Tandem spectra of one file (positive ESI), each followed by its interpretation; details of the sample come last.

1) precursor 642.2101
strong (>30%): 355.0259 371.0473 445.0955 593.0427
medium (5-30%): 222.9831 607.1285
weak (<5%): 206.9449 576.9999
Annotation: Reads as siloxane background ion. This scan alone may not settle the call. Retention 38.9 min.

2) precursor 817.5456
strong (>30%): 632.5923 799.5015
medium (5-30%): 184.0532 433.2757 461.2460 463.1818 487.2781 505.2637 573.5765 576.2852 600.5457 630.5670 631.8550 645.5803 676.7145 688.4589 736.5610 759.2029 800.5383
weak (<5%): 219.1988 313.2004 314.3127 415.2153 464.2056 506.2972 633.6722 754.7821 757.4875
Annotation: Ion formula probably C48H73N4O7+. This ion alone may not settle the call. Much of the strong signal is not assigned to this ion. Retention 38.6 min.

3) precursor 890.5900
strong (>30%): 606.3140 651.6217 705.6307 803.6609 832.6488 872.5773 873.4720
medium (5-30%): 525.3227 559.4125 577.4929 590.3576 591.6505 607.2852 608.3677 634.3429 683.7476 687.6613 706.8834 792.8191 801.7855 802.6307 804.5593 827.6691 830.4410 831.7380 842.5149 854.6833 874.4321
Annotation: Ion formula probably C50H85NO10P+. This scan alone may not settle the call. Retention 38.4 min.

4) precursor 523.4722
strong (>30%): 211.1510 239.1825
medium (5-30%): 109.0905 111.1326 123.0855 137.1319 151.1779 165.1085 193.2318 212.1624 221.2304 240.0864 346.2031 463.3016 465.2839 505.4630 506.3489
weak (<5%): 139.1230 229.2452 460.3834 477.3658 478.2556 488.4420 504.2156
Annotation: Composition C33H63O4+; not identified further. This scan alone may not settle the call. Retention 38.6 min.

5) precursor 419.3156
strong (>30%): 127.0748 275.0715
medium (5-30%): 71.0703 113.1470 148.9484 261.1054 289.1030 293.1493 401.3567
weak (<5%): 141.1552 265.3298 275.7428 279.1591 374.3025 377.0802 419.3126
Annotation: Ion formula probably C26H43O4+. Much of the strong signal is not assigned to this ion. Retention 38.8 min.

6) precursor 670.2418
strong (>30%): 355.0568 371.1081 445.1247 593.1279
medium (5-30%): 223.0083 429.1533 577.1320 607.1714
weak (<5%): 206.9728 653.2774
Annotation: Reads as siloxane background ion. This scan alone may not settle the call. Retention 38.9 min.

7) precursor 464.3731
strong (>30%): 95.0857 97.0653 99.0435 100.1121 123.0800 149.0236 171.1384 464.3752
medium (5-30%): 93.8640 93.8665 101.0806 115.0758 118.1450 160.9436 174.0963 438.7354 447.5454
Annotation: Ion formula probably C28H50NO4+. Retention 38.8 min.
Peak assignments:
- 464.3752 C28H50NO4+ precursor
- 171.1384 C10H19O2+
- 149.0236 C8H5O3+
- 123.0800 C8H11O+
- 115.0758 C6H11O2+
- 100.1121 C6H14N+
- 99.0435 C5H7O2+
- 97.0653 C6H9O+
- 95.0857 C7H11+

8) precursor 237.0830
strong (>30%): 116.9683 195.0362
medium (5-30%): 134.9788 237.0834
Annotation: Probably not a sample metabolite as such: calcium adduct ion, CaC8H21O3S+. Retention 38.4 min.

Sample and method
Sample origin: Mus musculus
Instrument: LTQ Orbitrap Velos
Preparation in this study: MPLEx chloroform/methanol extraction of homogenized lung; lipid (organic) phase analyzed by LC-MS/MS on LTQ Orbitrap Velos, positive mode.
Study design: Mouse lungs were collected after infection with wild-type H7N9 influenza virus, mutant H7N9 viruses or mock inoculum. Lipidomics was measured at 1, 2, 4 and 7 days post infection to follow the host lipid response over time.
Time: 1 days
Method: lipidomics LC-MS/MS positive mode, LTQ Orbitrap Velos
Material: lung
Study: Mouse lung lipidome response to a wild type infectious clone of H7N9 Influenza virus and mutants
Tags: omics, lipidomics, H7N9
